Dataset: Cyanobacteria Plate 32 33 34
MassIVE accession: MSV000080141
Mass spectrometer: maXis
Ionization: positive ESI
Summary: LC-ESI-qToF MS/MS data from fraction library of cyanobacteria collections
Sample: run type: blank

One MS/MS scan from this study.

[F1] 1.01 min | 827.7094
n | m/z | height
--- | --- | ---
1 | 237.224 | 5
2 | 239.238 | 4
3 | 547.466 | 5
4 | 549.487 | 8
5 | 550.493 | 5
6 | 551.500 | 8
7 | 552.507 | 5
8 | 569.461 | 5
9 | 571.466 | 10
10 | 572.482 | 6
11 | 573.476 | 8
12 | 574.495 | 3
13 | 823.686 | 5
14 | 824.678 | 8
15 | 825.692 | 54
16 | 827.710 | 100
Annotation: Ion formula probably C51H96NaO6+. A better scan would help confirm this.
